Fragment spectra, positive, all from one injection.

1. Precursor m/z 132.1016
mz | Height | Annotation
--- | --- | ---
41.0380 | 75 | C3H5+ (loss of C3H9NO2)
43.0540 | 76 | C3H7+ (loss of C3H7NO2)
44.0488 | 100 | C2H6N+ (loss of C4H8O2)
55.0535 | 65 | C4H7+ (loss of C2H7NO2)
55.9328 | 14 | 
56.9627 | 21 | 
62.9961 | 4 | 
69.0705 | 51 | C5H9+ (loss of CH5NO2)
77.0390 | 45 | 
90.9036 | 7 | 
Result: [M+H]+ of C6H13NO2; a weak lead is Leucine, CC(C)CC(N)C(=O)O or something close to it. Class: Carboxylic acids and derivatives. (p = 0.67). It comes off at 0.6 min.
Candidates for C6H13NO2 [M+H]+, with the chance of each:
Leucine, CC(C)CC(N)C(=O)O (67%)
Norleucine, CCCCC(N)C(=O)O (3%)
other (30%)

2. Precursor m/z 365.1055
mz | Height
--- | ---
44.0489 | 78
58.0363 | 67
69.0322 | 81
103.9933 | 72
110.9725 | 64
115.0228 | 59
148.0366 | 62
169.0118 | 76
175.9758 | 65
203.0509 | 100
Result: Ion formula C12H22NaO11+; adduct and structure open. A better scan would help confirm this. Much of the strong signal is not assigned to this ion. It comes off at 0.6 min.

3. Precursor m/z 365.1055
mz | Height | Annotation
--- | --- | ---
62.0606 | 3 | 
152.0701 | 3 | 
167.1075 | 3 | C10H15O2+ (loss of C2H7NaO9)
185.0438 | 2 | C8H9O5+ (loss of C4H13NaO6)
185.1158 | 3 | 
203.0522 | 13 | C6H12NaO6+ (loss of C6H10O5)
283.1024 | 2 | C10H19O9+ (loss of C2H3NaO2)
329.1473 | 5 | 
329.2582 | 2 | 
365.1063 | 100 | C12H22NaO11+ (precursor)
Result: Likely formula C12H22O11 ([M+Na]+, ion C12H22NaO11+). (p = 0.76). It comes off at 0.7 min.

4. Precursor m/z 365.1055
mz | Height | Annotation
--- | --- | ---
81.0684 | 7 | 
115.9580 | 7 | 
147.1146 | 7 | 
185.0412 | 28 | C6H10NaO5+ (loss of C6H12O6)
186.1203 | 7 | 
203.0522 | 100 | C6H12NaO6+ (loss of C6H10O5)
255.0784 | 6 | 
274.0325 | 5 | 
281.0364 | 7 | 
365.1057 | 75 | C12H22NaO11+ (precursor)
Result: Tentative composition C12H22NaO11+. (p = 0.86). It comes off at 0.7 min.

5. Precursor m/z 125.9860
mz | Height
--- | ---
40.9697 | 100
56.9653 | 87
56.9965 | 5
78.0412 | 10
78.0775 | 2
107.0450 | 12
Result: Likely inorganic or metal-containing ion. (p = 0.80). It comes off at 0.7 min.

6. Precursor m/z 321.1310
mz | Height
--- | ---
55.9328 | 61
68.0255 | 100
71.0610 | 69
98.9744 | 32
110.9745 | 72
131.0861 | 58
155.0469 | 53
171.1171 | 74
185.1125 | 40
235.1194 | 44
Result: Low-mass fragments fit 171.1171 C13H15+, 131.0861 C10H11+, 71.0610 C3H7N2+. It comes off at 0.7 min.

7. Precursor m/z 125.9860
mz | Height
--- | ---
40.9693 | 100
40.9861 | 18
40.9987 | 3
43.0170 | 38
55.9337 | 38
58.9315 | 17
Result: Likely inorganic or metal-containing ion. (p = 0.80). It comes off at 0.8 min.

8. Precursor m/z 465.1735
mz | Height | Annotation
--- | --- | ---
141.0158 | 3 | C4H6NaO4+
203.0520 | 33 | C6H12NaO6+
247.0393 | 4 | 
250.1517 | 2 | 
285.1097 | 21 | C15H18NaO4+ (loss of C6H12O6)
287.1235 | 3 | C15H20NaO4+ (loss of C6H10O6)
327.7429 | 4 | 
383.1005 | 3 | 
433.1682 | 5 | 
465.1732 | 100 | C21H30NaO10+ (precursor)
Result: Tentative composition C21H30NaO10+. A better scan would help confirm this. (p = 0.80). It comes off at 0.8 min.

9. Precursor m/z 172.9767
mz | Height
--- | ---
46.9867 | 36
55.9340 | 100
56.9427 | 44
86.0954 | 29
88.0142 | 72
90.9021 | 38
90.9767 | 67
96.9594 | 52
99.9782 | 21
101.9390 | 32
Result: Likely inorganic or metal-containing ion. (p = 0.80). It comes off at 0.8 min.

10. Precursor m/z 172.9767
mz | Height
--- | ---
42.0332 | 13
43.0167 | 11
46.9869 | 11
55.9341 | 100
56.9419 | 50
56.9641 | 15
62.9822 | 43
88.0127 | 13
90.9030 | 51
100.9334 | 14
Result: Likely inorganic or metal-containing ion. (p = 0.80). It comes off at 0.8 min.

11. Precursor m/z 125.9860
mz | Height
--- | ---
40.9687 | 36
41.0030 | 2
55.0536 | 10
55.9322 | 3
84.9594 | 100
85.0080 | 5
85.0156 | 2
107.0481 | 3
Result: Likely inorganic or metal-containing ion. (p = 0.80). It comes off at 0.8 min.

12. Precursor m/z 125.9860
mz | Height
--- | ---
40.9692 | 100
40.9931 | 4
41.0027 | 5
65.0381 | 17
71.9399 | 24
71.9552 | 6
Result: Likely inorganic or metal-containing ion. A better scan would help confirm this. (p = 0.75). It comes off at 0.8 min.

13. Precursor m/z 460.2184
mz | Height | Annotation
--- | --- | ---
109.0648 | 46 | C7H9O+
143.0851 | 24 | C11H11+
145.1005 | 82 | C11H13+
161.0952 | 99 | C11H13O+
163.1107 | 35 | C11H15O+
171.0795 | 100 | C12H11O+
173.0959 | 33 | C12H13O+
189.0918 | 60 | C12H13O2+
219.1004 | 35 | C13H15O3+
219.1368 | 37 | C14H19O2+
Result: Likely formula C21H30O10 ([M+NH4]+, ion C21H34NO10+). (p = 0.84). It comes off at 0.8 min.

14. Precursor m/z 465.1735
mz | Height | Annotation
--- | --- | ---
105.0679 | 4 | 
167.0827 | 3 | 
183.0431 | 5 | C12H7O2+
203.0530 | 31 | C6H12NaO6+
241.1203 | 8 | 
249.1342 | 6 | C11H21O6+
256.9866 | 4 | 
285.1100 | 35 | C15H18NaO4+ (loss of C6H12O6)
392.1503 | 6 | 
465.1743 | 100 | C21H30NaO10+ (precursor)
Result: Tentative composition C21H30NaO10+. (p = 0.82). It comes off at 0.8 min.

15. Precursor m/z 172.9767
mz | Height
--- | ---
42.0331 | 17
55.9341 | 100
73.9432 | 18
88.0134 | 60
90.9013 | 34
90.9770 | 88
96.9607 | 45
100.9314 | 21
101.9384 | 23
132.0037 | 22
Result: Likely inorganic or metal-containing ion. (p = 0.80). It comes off at 0.8 min.

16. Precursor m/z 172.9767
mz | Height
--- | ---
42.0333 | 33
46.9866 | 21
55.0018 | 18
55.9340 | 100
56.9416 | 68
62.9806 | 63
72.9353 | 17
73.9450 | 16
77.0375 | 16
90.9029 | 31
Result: Likely inorganic or metal-containing ion. (p = 0.80). It comes off at 0.8 min.

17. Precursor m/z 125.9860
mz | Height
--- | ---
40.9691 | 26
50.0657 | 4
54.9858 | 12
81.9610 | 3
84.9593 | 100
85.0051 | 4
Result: Likely inorganic or metal-containing ion. (p = 0.80). It comes off at 0.8 min.

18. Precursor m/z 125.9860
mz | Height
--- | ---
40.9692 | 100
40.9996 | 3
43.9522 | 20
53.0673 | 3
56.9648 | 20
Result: Likely inorganic or metal-containing ion. (p = 0.80). It comes off at 0.8 min.

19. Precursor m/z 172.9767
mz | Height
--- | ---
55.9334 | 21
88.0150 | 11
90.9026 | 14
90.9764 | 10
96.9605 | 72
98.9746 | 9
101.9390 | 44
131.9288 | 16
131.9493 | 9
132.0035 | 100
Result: Likely inorganic or metal-containing ion. (p = 0.80). It comes off at 0.9 min.

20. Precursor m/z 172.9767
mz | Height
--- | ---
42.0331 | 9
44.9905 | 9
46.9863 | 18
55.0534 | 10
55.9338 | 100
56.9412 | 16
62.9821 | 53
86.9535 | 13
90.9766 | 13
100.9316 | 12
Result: Likely inorganic or metal-containing ion. (p = 0.80). It comes off at 0.9 min.

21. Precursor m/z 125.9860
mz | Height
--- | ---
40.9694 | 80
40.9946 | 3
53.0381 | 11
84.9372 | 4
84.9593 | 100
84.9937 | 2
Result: Likely inorganic or metal-containing ion. (p = 0.80). It comes off at 0.9 min.

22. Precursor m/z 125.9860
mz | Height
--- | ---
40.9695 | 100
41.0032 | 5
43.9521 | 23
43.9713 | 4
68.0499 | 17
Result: Likely inorganic or metal-containing ion. (p = 0.80). It comes off at 0.9 min.

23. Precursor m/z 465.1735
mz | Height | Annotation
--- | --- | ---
109.0635 | 73 | C7H9O+
123.0774 | 33 | C6H12NaO+
145.1008 | 81 | C11H13+
146.0750 | 70 | 
170.9856 | 34 | 
171.0780 | 49 | C10H12NaO+
197.0900 | 47 | 
203.0524 | 71 | C6H12NaO6+
245.1175 | 100 | C15H17O3+
465.1711 | 35 | C21H30NaO10+ (precursor)
Result: Tentative composition C21H30NaO10+. (p = 0.61). It comes off at 0.9 min.

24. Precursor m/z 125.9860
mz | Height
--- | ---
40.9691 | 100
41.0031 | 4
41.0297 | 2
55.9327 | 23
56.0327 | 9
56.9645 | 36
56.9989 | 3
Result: Likely inorganic or metal-containing ion. (p = 0.80). It comes off at 0.9 min.

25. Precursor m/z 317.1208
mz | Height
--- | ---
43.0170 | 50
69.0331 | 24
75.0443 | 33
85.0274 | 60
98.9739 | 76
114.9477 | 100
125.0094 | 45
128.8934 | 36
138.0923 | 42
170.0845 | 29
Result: Tentative composition C12H22NaO8+. A better scan would help confirm this. Much of the strong signal is not assigned to this ion. It comes off at 0.9 min.

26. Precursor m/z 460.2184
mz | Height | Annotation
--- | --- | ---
81.0682 | 24 | 
109.0641 | 31 | C7H9O+
143.0850 | 39 | C11H11+
145.1005 | 37 | C11H13+
161.0953 | 52 | C11H13O+
171.0792 | 100 | C12H11O+
173.0959 | 23 | C12H13O+
175.1103 | 18 | C12H15O+
189.0892 | 20 | 
245.1156 | 18 | C15H17O3+
Result: Tentative composition C21H34NO10+. (p = 0.59). It comes off at 0.9 min.

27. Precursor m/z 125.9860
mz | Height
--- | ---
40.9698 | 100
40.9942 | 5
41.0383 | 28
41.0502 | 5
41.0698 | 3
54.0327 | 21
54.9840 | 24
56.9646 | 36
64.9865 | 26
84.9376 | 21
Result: Likely inorganic or metal-containing ion. A better scan would help confirm this. (p = 0.62). It comes off at 1.0 min.

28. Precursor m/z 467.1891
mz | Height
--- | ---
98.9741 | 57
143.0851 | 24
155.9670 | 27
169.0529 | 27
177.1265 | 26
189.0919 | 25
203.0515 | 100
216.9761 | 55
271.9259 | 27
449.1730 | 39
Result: Ion formula C21H32NaO10+; adduct and structure open. A better scan would help confirm this. It comes off at 1.0 min.

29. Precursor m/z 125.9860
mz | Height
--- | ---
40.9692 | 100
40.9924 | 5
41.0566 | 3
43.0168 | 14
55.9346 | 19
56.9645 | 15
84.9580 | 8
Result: Likely inorganic or metal-containing ion. (p = 0.80). It comes off at 1.0 min.

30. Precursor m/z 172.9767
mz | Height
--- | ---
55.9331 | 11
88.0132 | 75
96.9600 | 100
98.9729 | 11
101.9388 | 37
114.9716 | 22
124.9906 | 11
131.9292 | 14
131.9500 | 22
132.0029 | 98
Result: Likely inorganic or metal-containing ion. (p = 0.80). It comes off at 1.0 min.

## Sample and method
Source: Thapsia garganica
Preparation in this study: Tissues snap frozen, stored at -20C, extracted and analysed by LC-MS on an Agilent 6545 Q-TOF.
Dataset: Thapsia Chemical Defense
